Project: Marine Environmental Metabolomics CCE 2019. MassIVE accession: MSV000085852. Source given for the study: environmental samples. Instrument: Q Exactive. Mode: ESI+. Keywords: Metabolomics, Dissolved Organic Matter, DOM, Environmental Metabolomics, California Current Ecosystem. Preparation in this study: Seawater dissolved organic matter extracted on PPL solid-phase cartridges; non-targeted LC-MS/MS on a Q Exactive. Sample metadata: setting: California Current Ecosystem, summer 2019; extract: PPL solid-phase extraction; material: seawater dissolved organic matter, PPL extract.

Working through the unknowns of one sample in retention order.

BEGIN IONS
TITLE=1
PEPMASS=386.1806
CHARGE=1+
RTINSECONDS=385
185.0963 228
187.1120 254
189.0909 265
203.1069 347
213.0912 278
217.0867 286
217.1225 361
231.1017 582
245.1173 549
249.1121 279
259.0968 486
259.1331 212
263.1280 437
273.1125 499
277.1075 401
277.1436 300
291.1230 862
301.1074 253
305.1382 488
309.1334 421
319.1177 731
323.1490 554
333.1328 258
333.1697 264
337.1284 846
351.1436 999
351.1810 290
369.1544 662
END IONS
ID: Ion C18H28NO8+, likely [M+NH4]+ of C18H24O8; structure open. Confidence 0.98.
Fragment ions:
- 185.0963 C13H13O+
- 187.1120 C13H15O+ (C5H13NO7 lost)
- 189.0909 C12H13O2+ (C6H15NO6 lost)
- 203.1069 C13H15O2+ (C5H13NO6 lost)
- 217.1225 C14H17O2+ (C4H11NO6 lost)
- 245.1173 C15H17O3+ (C3H11NO5 lost)
- 249.1121 C14H17O4+ (C4H11NO4 lost)
- 259.0968 C15H15O4+ (C3H13NO4 lost)
- 259.1331 C16H19O3+ (C2H9NO5 lost)
- 263.1280 C15H19O4+ (C3H9NO4 lost)
- 273.1125 C16H17O4+ (C2H11NO4 lost)
- 277.1075 C15H17O5+ (C3H11NO3 lost)
- 277.1436 C16H21O4+ (C2H7NO4 lost)
- 291.1230 C16H19O5+ (C2H9NO3 lost)
- 301.1074 C17H17O5+ (CH11NO3 lost)
- 309.1334 C16H21O6+ (C2H7NO2 lost)
- 319.1177 C17H19O6+ (CH9NO2 lost)
- 323.1490 C17H23O6+ (CH5NO2 lost)
- 337.1284 C17H21O7+ (CH7NO lost)
- 369.1544 C18H25O8+ (NH3 lost)

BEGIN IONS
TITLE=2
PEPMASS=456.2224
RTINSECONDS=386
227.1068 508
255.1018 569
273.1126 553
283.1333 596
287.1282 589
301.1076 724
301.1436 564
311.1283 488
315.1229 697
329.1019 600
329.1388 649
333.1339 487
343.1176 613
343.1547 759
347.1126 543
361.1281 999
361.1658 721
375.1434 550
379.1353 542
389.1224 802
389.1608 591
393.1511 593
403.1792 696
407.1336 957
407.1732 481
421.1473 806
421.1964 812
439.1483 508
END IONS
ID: Ion C22H34NO9+, likely [M+NH4]+ of C22H30O9; structure open. Some main peaks are unassigned, so the spectrum may be mixed.

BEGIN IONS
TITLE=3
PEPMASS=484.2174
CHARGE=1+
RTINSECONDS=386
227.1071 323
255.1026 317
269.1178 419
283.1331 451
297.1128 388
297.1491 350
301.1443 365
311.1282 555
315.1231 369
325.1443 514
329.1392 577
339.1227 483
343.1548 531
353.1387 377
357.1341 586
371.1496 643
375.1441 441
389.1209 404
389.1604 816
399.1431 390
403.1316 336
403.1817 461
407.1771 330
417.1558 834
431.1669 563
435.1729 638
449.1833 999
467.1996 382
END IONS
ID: Composition C23H34NO10+; not identified further.

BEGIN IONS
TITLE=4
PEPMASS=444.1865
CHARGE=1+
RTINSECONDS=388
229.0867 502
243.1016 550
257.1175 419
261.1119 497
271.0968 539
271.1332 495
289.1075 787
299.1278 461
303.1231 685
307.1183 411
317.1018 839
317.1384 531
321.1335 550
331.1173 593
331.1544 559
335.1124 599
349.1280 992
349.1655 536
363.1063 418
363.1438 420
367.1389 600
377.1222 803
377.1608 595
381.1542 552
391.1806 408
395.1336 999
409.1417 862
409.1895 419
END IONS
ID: Ion C20H30NO10+, likely [M+NH4]+ of C20H26O10; structure open.

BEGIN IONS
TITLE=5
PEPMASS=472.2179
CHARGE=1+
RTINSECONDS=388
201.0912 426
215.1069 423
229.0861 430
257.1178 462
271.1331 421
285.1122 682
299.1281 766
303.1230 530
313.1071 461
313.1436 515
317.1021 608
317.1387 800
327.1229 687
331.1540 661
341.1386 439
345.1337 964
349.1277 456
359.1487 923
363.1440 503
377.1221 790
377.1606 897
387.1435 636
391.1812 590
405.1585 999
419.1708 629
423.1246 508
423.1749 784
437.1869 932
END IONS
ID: Ion C22H34NO10+, likely [M+NH4]+ of C22H30O10; structure open.

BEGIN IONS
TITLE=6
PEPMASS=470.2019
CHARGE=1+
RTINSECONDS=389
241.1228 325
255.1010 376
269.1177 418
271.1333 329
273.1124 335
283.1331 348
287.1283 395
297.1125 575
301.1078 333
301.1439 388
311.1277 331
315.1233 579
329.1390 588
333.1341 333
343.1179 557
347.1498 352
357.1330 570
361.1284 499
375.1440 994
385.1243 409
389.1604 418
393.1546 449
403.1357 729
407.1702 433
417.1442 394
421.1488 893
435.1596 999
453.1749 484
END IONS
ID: Composition C22H32NO10+; not identified further. Confidence 1.00.
Fragment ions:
- 241.1228 C16H17O2+
- 271.1333 C17H19O3+ (C5H13NO7 lost)
- 273.1124 C16H17O4+ (C6H15NO6 lost)
- 287.1283 C17H19O4+ (C5H13NO6 lost)
- 301.1439 C18H21O4+ (C4H11NO6 lost)
- 311.1277 C19H19O4+ (C3H13NO6 lost)
- 329.1390 C19H21O5+ (C3H11NO5 lost)
- 333.1341 C18H21O6+ (C4H11NO4 lost)
- 343.1179 C19H19O6+ (C3H13NO4 lost)
- 347.1498 C19H23O6+ (C3H9NO4 lost)
- 361.1284 C19H21O7+ (C3H11NO3 lost)
- 375.1440 C20H23O7+ (C2H9NO3 lost)
- 389.1604 C21H25O7+ (CH7NO3 lost)
- 393.1546 C20H25O8+ (C2H7NO2 lost)
- 407.1702 C21H27O8+ (CH5NO2 lost)

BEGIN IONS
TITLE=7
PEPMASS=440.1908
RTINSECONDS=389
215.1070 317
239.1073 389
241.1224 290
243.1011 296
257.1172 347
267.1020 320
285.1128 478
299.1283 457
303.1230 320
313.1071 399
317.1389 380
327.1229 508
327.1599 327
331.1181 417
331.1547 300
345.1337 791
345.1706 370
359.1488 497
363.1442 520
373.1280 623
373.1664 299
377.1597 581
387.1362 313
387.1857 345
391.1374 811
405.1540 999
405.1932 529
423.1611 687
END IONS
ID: Ion C21H30NO9+, likely [M+NH4]+ of C21H26O9; structure open. Confidence 0.98.
Fragment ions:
- 215.1070 C14H15O2+
- 239.1073 C16H15O2+
- 241.1224 C16H17O2+ (C5H13NO7 lost)
- 257.1172 C16H17O3+ (C5H13NO6 lost)
- 299.1283 C18H19O4+ (C3H11NO5 lost)
- 303.1230 C17H19O5+ (C4H11NO4 lost)
- 313.1071 C18H17O5+ (C3H13NO4 lost)
- 317.1389 C18H21O5+ (C3H9NO4 lost)
- 327.1229 C19H19O5+ (C2H11NO4 lost)
- 327.1599 C20H23O4+ (CH7NO5 lost)
- 331.1181 C18H19O6+ (C3H11NO3 lost)
- 331.1547 C19H23O5+ (C2H7NO4 lost)
- 345.1337 C19H21O6+ (C2H9NO3 lost)
- 345.1706 C20H25O5+ (CH5NO4 lost)
- 363.1442 C19H23O7+ (C2H7NO2 lost)
- 377.1597 C20H25O7+ (CH5NO2 lost)

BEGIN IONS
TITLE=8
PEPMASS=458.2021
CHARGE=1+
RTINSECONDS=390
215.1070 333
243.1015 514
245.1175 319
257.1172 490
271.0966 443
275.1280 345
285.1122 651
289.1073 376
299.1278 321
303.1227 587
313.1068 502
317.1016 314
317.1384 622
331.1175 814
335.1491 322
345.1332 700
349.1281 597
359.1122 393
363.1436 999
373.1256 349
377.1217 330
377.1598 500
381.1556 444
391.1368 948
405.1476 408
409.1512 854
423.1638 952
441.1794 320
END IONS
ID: Ion C21H32NO10+, likely [M+NH4]+ of C21H28O10; structure open.

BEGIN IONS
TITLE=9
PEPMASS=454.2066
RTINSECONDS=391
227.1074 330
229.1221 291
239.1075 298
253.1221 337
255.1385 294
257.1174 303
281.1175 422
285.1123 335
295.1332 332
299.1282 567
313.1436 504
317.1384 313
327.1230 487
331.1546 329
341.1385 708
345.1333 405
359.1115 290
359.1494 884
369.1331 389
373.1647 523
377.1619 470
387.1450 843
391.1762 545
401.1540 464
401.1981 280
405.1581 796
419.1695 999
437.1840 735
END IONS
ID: Ion C22H32NO9+, likely [M+NH4]+ of C22H28O9; structure open. Confidence 0.98.
Fragment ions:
- 227.1074 C15H15O2+
- 229.1221 C15H17O2+
- 239.1075 C16H15O2+
- 255.1385 C17H19O2+ (C5H13NO7 lost)
- 257.1174 C16H17O3+ (C6H15NO6 lost)
- 295.1332 C19H19O3+ (C3H13NO6 lost)
- 313.1436 C19H21O4+ (C3H11NO5 lost)
- 317.1384 C18H21O5+ (C4H11NO4 lost)
- 327.1230 C19H19O5+ (C3H13NO4 lost)
- 331.1546 C19H23O5+ (C3H9NO4 lost)
- 341.1385 C20H21O5+ (C2H11NO4 lost)
- 345.1333 C19H21O6+ (C3H11NO3 lost)
- 359.1494 C20H23O6+ (C2H9NO3 lost)
- 373.1647 C21H25O6+ (CH7NO3 lost)
- 377.1619 C20H25O7+ (C2H7NO2 lost)
- 387.1450 C21H23O7+ (CH9NO2 lost)
- 391.1762 C21H27O7+ (CH5NO2 lost)

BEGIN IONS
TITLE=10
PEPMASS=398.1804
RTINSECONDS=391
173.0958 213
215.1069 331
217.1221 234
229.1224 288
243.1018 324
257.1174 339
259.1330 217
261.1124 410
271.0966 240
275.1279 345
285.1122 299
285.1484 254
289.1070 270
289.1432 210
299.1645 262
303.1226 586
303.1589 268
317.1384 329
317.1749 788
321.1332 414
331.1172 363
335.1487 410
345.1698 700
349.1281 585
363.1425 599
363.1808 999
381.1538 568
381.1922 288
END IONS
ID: Ion C19H28NO8+, likely [M+NH4]+ of C19H24O8; structure open.

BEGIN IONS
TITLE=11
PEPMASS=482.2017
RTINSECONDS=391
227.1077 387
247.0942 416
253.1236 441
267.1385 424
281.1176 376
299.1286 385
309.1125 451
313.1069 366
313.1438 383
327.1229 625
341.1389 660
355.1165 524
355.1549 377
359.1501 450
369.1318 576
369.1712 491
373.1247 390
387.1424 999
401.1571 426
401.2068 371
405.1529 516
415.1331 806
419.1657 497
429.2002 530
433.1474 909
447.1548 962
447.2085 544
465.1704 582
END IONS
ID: Composition C23H32NO10+; not identified further.

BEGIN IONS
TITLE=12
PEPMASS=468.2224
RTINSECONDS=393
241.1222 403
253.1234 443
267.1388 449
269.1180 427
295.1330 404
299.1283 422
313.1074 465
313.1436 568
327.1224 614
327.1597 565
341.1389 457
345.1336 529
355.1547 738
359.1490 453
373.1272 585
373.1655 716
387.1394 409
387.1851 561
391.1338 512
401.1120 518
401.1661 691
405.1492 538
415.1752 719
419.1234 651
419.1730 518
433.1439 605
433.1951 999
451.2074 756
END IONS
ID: Ion C23H34NO9+, likely [M+NH4]+ of C23H30O9; structure open. Some main peaks are unassigned, so the spectrum may be mixed.

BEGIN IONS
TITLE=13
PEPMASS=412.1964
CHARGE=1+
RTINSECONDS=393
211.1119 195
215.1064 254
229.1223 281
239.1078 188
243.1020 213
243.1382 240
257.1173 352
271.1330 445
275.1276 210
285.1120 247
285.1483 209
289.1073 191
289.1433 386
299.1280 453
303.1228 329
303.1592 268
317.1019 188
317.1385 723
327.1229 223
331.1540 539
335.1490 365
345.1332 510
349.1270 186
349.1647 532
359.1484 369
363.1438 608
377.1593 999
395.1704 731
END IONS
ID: Ion C20H30NO8+, likely [M+NH4]+ of C20H26O8; structure open. Confidence 0.97.
Fragment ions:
- 211.1119 C15H15O+
- 215.1064 C14H15O2+ (C6H15NO6 lost)
- 229.1223 C15H17O2+ (C5H13NO6 lost)
- 243.1382 C16H19O2+ (C4H11NO6 lost)
- 271.1330 C17H19O3+ (C3H11NO5 lost)
- 299.1280 C18H19O4+ (C2H11NO4 lost)
- 303.1228 C17H19O5+ (C3H11NO3 lost)
- 303.1592 C18H23O4+ (C2H7NO4 lost)
- 317.1385 C18H21O5+ (C2H9NO3 lost)
- 327.1229 C19H19O5+ (CH11NO3 lost)
- 331.1540 C19H23O5+ (CH7NO3 lost)
- 335.1490 C18H23O6+ (C2H7NO2 lost)
- 345.1332 C19H21O6+ (CH9NO2 lost)
- 349.1647 C19H25O6+ (CH5NO2 lost)
- 363.1438 C19H23O7+ (CH7NO lost)
- 395.1704 C20H27O8+ (NH3 lost)

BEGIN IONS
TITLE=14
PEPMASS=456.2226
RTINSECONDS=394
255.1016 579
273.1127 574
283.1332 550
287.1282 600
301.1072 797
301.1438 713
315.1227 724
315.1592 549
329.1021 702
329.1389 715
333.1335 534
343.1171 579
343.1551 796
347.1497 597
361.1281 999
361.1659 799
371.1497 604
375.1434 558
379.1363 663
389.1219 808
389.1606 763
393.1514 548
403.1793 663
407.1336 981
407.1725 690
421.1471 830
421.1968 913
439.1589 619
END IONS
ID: Ion C22H34NO9+, likely [M+NH4]+ of C22H30O9; structure open. Some main peaks are unassigned, so the spectrum may be mixed.

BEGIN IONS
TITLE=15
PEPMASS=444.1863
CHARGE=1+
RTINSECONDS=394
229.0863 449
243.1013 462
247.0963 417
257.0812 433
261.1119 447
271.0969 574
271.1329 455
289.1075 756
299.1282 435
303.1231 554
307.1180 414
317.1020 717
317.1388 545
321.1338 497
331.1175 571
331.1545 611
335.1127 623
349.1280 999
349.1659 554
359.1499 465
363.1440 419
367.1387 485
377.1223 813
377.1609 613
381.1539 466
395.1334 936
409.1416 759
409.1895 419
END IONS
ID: Ion C20H30NO10+, likely [M+NH4]+ of C20H26O10; structure open.

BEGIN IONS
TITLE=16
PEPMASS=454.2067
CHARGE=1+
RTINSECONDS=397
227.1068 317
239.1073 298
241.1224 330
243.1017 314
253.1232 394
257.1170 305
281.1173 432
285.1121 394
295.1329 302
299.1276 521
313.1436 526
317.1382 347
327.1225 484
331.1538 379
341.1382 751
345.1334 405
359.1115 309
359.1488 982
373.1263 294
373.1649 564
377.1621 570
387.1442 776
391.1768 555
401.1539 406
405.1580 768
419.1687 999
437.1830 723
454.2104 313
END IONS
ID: Ion C22H32NO9+, likely [M+NH4]+ of C22H28O9; structure open.

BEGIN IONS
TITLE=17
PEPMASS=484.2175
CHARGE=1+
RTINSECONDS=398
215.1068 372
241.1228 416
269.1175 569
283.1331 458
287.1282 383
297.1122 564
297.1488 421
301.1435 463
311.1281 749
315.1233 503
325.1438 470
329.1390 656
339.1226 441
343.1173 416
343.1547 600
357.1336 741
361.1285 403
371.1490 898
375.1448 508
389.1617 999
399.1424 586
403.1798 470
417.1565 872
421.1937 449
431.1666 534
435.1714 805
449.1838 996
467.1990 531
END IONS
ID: Ion C23H34NO10+, likely [M+NH4]+ of C23H30O10; structure open.

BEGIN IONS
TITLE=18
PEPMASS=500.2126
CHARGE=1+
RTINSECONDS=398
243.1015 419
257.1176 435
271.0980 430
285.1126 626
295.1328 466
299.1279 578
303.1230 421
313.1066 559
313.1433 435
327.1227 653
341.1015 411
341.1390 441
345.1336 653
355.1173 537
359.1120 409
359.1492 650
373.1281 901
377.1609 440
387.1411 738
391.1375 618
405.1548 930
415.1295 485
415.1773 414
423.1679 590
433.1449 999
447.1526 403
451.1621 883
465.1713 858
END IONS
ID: Composition C23H34NO11+; not identified further.

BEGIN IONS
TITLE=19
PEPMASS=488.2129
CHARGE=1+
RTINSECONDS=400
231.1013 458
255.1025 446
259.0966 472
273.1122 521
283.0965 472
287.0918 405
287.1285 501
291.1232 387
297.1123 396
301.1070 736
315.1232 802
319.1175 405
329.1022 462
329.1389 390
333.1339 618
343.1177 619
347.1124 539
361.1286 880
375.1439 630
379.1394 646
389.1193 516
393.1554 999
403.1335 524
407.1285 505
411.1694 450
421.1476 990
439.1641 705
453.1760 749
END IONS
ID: Ion C22H34NO11+, likely [M+NH4]+ of C22H30O11; structure open.
